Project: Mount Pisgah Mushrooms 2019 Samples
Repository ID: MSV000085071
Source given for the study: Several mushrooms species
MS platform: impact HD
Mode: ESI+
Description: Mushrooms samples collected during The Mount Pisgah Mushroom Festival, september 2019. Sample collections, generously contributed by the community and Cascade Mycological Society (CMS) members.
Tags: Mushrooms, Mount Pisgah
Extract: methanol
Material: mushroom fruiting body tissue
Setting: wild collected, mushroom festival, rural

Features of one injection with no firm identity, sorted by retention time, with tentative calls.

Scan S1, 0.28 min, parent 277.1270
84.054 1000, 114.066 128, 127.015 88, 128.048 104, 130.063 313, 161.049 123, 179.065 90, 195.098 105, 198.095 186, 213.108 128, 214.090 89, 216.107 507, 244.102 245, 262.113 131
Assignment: Small ions: 114.066 C4H8N3O+. Formula: undetermined. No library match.

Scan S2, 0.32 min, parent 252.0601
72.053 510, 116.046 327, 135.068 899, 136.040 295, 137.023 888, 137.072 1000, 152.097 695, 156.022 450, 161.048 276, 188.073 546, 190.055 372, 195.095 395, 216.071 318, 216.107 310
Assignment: Formula: undetermined. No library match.

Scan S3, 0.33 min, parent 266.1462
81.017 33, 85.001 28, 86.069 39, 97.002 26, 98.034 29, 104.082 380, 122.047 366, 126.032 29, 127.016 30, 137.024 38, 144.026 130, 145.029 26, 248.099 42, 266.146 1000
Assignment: Small ions: 104.082 C3H10N3O+, 98.034 C3H4N3O+. Formula: undetermined. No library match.

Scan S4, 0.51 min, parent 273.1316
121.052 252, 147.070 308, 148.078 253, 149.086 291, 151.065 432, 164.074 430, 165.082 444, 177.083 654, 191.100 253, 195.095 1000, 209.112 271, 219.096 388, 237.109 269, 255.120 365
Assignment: Mass differences fit H2O to 255.120, 2 H2O to 237.109. Formula: undetermined. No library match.

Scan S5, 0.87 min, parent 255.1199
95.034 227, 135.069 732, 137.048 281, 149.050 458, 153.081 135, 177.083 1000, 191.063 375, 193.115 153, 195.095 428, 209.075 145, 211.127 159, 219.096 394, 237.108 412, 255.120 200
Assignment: Mass differences fit H2O to 237.108. Small ions: 95.034 C3H3N4+. Formula: undetermined. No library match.

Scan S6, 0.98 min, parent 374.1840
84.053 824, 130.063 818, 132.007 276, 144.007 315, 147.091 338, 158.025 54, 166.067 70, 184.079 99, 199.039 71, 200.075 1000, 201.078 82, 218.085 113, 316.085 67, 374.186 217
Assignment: Small ions: 147.091 C9H11N2+. Formula: undetermined. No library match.

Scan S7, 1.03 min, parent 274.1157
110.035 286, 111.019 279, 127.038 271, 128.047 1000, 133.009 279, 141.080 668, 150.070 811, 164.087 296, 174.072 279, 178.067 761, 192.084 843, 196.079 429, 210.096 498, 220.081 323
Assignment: Small ions: 111.019 C4H3N2O2+, 110.035 C4H4N3O+. Formula: undetermined. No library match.

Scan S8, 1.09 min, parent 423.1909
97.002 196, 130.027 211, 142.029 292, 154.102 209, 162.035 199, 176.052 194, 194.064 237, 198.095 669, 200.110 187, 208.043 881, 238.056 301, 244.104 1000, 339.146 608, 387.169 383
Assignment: Mass differences fit 2 H2O to 387.169. Formula: undetermined. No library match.

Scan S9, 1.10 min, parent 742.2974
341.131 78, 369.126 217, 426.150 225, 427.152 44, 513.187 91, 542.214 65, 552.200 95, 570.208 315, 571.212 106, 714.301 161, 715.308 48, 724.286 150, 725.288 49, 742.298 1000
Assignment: Mass differences fit H2O to 724.286, CO to 714.301. Candidate ion formulas, none certain: C40H44N3O11+ (score 0.25, explains 92%). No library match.

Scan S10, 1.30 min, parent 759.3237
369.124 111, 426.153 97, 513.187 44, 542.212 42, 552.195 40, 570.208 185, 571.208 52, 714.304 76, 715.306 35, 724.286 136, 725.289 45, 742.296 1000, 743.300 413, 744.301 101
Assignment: Mass differences fit NH3 to 742.296, H2O + NH3 to 724.286. Candidate ion formulas, none certain: C38H46F3N4O9+ (score 0.11, explains 100%); C40H50ClF2N2O8+ (score 0.11, explains 100%); C39H50F2N2O9P+ (score 0.09, explains 100%). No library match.

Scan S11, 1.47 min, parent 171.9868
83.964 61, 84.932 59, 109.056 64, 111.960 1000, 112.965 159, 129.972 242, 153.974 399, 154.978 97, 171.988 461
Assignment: Reads as inorganic or metal-containing ion.

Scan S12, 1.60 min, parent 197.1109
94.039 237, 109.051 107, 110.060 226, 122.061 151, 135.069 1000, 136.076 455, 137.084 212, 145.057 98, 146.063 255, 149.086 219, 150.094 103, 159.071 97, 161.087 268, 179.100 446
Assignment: Mass differences fit H2O to 179.100. Formula: undetermined. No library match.

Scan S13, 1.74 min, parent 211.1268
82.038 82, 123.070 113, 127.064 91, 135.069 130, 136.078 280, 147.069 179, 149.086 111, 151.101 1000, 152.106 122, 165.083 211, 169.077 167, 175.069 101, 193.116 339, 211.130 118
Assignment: Mass differences fit H2O to 193.116. Formula: undetermined. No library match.

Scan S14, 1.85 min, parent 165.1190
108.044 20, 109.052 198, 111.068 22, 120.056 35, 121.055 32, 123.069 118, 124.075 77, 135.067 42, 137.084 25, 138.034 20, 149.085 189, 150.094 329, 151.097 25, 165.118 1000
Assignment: Formula: undetermined. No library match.

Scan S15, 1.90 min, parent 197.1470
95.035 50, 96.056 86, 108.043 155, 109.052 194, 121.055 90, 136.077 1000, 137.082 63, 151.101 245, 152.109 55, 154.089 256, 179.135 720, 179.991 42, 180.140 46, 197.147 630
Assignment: Mass differences fit H2O to 179.135. Formula: undetermined. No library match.

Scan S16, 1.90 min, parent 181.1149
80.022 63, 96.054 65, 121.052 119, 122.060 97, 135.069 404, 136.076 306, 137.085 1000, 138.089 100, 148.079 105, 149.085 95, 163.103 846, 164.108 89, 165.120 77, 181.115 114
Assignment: Mass differences fit H2O to 163.103. Formula: undetermined. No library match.

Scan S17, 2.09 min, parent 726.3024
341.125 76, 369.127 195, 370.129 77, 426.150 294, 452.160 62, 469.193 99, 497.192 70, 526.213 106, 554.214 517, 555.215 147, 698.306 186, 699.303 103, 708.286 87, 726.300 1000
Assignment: Mass differences fit CO to 698.306. Formula: undetermined. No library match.

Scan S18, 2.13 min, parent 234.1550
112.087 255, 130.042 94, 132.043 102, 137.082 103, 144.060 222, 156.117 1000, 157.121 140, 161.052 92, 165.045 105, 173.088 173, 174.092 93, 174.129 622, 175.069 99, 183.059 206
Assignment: Formula: undetermined. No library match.

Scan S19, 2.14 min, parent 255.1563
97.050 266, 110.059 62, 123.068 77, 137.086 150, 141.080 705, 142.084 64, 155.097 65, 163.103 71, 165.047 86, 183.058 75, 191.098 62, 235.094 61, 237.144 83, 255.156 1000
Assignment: Mass differences fit H2O to 237.144. Small ions: 97.050 C3H5N4+. Formula: undetermined. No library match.

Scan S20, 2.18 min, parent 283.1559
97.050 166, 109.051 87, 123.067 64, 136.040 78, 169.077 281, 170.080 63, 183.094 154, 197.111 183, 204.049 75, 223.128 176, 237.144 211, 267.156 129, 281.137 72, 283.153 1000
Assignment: Small ions: 97.050 C3H5N4+. Formula: undetermined. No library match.

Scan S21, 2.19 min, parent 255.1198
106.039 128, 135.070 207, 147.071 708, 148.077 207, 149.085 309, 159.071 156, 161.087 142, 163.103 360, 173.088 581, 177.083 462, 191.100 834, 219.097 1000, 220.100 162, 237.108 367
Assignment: Mass differences fit H2O to 237.108. Small ions: 106.039 C5H4N3+. Formula: undetermined. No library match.

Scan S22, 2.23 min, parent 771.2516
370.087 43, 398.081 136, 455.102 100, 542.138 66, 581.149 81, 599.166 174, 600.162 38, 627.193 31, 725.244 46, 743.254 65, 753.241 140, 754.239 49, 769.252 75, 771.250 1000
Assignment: Mass differences fit H2O to 753.241, CO to 743.254, CH2O2 to 725.244. Formula: undetermined. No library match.

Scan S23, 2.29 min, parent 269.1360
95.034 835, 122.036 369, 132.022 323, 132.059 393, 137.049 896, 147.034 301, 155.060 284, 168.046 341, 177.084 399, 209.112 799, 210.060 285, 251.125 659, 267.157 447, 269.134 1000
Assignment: Mass differences fit H2O to 251.125. Formula: undetermined. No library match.

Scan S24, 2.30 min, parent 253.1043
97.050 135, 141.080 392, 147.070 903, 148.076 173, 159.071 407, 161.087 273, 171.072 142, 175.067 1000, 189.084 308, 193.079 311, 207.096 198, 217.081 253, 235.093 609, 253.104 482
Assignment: Mass differences fit H2O to 235.093. Small ions: 97.050 C3H5N4+. Formula: undetermined. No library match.

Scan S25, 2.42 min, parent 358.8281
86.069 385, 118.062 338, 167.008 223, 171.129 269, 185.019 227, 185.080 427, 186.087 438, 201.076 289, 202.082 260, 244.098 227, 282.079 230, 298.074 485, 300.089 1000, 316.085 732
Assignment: Formula: undetermined. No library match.

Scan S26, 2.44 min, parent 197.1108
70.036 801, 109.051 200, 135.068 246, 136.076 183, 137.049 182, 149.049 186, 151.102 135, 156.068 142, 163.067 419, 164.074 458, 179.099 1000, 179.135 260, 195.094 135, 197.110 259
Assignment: Mass differences fit H2O to 179.099. Formula: undetermined. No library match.

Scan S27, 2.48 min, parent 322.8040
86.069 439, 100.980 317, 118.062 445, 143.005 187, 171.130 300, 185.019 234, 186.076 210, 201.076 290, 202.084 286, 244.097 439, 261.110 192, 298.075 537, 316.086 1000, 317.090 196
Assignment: Formula: undetermined. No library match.

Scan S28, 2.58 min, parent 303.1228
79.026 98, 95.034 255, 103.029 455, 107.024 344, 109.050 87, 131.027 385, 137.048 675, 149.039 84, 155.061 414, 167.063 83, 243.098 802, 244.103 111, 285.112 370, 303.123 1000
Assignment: Mass differences fit H2O to 285.112. Formula: undetermined. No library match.

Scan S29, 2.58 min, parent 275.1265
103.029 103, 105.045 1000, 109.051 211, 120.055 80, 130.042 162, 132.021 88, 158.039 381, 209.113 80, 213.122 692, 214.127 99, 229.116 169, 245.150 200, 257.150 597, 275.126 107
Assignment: Small ions: 120.055 C6H6N3+, 105.045 C6H5N2+. Formula: undetermined. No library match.
